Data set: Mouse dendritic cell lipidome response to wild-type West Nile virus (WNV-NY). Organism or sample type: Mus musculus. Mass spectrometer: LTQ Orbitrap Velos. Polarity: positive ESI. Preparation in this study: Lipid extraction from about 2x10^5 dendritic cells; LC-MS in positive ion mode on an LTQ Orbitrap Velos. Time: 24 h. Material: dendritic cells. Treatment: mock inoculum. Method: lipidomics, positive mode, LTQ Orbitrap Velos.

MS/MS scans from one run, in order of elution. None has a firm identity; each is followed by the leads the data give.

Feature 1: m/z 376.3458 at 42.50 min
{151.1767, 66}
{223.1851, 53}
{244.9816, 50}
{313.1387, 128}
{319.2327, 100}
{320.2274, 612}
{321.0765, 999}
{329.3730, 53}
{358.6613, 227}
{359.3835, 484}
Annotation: Ion formula probably C21H46NO4+.

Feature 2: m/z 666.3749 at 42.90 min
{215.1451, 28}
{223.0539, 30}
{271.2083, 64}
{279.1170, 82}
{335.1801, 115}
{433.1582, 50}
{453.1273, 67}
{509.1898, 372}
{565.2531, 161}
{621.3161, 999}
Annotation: Tentative formulas, best first: C35H58NO7P2+, score 0.54. If right, neutral C35H57NO7P2, [M+H]+. If C35H58NO7P2+: fragments: 621.3161 C33H51O7P2+, 565.2531 C29H43O7P2+, 509.1898 C25H35O7P2+, 453.1273 C21H27O7P2+, 433.1582 C19H31O7P2+, 335.1801 C19H28O3P+, 279.1170 C15H20O3P+, 271.2083 C19H27O+. Neutral losses: C2H7N to 621.3161.

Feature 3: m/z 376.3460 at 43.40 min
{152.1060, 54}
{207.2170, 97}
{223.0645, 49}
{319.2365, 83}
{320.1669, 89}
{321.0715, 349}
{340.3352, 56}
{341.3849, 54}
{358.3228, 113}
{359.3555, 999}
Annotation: Ion formula probably C21H46NO4+. Some main peaks are unassigned, so the spectrum may be mixed.

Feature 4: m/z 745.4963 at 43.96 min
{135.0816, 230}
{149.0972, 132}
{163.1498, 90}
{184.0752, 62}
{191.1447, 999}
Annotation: Tentative formulas, best first: C43H69O10+, score 0.69. If right, neutral C43H68O10, [M+H]+. If C43H69O10+: assigned ions: 191.1447 C13H19O+, 163.1498 C12H19+, 149.0972 C10H13O+, 135.0816 C9H11O+.

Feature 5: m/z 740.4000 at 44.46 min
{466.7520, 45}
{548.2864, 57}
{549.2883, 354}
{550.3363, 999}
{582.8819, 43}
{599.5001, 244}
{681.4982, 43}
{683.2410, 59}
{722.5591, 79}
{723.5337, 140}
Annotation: Unassigned.

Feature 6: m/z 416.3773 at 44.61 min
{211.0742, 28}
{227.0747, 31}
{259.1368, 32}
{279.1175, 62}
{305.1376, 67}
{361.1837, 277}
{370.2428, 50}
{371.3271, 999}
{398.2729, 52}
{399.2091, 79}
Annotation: Ion formula probably C24H50NO4+. Some main peaks are unassigned, so the spectrum may be mixed.

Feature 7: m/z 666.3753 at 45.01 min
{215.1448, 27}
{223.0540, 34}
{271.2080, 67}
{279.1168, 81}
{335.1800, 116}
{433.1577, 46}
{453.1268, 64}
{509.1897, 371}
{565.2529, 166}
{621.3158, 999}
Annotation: Tentative formulas, best first: C35H58NO7P2+, score 0.21. Neutral losses: C2H7N to 621.3158.

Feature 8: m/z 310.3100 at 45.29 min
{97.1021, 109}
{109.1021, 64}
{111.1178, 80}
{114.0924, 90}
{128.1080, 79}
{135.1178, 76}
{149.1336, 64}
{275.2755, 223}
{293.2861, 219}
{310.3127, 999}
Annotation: Low-mass fragments fit 128.1080 C7H14NO+, 114.0924 C6H12NO+, 111.1178 C8H15+, 109.1021 C8H13+, 97.1021 C7H13+.

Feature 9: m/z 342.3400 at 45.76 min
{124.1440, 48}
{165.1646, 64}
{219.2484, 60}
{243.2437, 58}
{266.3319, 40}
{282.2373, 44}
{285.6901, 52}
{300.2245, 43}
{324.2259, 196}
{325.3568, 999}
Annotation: Ion formula probably C21H44NO2+. Some main peaks are unassigned, so the spectrum may be mixed.

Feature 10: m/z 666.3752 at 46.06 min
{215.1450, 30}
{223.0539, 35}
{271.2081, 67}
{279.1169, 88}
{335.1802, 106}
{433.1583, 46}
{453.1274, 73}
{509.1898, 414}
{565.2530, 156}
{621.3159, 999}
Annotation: Tentative formulas, best first: C35H58NO7P2+, score 0.23. Neutral losses: C2H7N to 621.3159.

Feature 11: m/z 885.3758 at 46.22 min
{91.0551, 145} (C7H7+)
{119.0866, 999} (C9H11+)
{495.1375, 101} (C23H29O8P2+)
{571.1691, 150} (C29H33O8P2+)
{649.2175, 390} (C35H39O8P2+)
{689.2490, 581} (C38H43O8P2+)
{729.2806, 154} (C41H47O8P2+)
{767.2960, 458} (C44H49O8P2+)
{807.3282, 456} (C47H53O8P2+)
{885.3752, 231} (precursor)
Annotation: Ion C53H59O8P2+, likely [M+H]+ of C53H58O8P2; structure open.
Ranked candidates for C53H58O8P2 [M+H]+: 54% CC(C)(c1ccccc1)c1ccc(OP2(=O)OCC3(CO2)COP(=O)(Oc2ccc(C(C)(C)c4ccccc4)cc2C(C)(C)c2ccccc2)OC3)c(C(C)(C)c2ccccc2)c1; 46% not listed

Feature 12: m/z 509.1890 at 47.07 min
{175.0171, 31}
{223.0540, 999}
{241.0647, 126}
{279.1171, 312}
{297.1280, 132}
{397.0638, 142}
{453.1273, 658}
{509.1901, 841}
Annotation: Reads as metal adduct ion.

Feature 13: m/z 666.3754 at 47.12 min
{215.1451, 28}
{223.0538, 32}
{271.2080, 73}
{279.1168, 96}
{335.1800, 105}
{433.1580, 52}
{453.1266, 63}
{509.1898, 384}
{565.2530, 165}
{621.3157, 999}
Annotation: Tentative formulas, best first: C35H58NO7P2+, score 0.21. Neutral losses: C2H7N to 621.3157.

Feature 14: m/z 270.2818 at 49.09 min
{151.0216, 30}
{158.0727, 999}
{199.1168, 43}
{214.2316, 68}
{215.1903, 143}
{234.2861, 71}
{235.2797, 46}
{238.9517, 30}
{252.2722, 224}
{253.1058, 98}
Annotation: Ion formula probably C17H36NO+. Some main peaks are unassigned, so the spectrum may be mixed.

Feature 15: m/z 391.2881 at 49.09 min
{95.0863, 118} (C7H11+)
{100.1128, 115}
{107.0865, 73} (C8H11+)
{109.1017, 83} (C8H13+)
{117.0112, 92}
{123.1180, 96} (C9H15+)
{135.1179, 80} (C10H15+)
{148.9916, 85}
{149.0246, 999} (C8H5O3+)
{335.2956, 85}
Annotation: Tentatively Dioctyl Phthalate, CCCCCCCCOC(=O)c1ccccc1C(=O)OCCCCCCCC or a related isomer (C24H38O4, [M+H]+). Class: Benzene and substituted derivatives.
